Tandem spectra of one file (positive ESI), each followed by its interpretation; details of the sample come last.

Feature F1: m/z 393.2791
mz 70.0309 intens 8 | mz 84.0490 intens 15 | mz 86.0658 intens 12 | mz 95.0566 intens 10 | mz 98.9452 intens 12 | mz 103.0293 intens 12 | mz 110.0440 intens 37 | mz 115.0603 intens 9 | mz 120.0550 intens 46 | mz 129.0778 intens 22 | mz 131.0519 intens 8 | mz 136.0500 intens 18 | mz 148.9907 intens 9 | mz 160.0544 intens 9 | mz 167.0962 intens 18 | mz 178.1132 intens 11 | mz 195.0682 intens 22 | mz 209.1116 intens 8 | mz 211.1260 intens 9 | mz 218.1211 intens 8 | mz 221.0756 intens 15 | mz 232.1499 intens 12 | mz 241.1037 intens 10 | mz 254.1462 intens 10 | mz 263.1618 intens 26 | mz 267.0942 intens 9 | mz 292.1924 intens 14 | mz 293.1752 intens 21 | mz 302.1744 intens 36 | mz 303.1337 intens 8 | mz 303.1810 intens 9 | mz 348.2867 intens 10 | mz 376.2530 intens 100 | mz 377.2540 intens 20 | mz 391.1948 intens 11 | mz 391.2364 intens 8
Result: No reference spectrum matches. No formula scored well. Losses from the precursor: NH3 to 376.2530. tR 4.5 min.

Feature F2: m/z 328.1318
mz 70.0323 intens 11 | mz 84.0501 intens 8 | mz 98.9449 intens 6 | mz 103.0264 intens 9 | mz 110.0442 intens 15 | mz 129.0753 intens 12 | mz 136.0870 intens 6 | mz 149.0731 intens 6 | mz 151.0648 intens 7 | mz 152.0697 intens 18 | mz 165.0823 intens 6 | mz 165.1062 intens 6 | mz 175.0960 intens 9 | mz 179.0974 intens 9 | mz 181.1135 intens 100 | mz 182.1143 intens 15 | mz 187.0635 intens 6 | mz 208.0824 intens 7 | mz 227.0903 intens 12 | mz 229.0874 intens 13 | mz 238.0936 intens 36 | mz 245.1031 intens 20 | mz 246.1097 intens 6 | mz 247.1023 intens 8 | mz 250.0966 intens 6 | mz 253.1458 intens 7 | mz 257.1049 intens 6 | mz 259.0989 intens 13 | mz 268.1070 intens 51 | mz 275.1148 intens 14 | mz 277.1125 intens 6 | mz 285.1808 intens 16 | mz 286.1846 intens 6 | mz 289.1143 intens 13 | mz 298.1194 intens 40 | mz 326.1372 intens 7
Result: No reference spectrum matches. No formula scored well. Losses from the precursor: CH2O to 298.1194. Low-mass fragments fit 136.0870 C7H10N3+. tR 4.3 min.

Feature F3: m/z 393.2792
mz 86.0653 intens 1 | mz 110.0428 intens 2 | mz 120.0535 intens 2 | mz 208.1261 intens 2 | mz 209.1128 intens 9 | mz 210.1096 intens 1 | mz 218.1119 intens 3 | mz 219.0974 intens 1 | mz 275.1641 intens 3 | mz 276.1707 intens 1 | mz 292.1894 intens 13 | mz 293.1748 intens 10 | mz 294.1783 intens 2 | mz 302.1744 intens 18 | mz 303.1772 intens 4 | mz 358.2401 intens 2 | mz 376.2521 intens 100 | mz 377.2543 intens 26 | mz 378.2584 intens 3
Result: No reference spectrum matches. Ranked ion formulas (unconfirmed): C19H41N2O4S+ (score 0.34, explains 27%). Losses from the precursor: NH3 to 376.2521. tR 4.5 min.

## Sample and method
Organism: Paenibacillus
Acquired on: impact HD
Study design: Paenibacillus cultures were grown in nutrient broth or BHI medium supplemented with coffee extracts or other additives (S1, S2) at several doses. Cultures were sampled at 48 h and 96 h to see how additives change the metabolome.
Treatment: coffee extract
Material: bacterial culture extract
Medium: Nutrient Broth
Time: 48 h
Project: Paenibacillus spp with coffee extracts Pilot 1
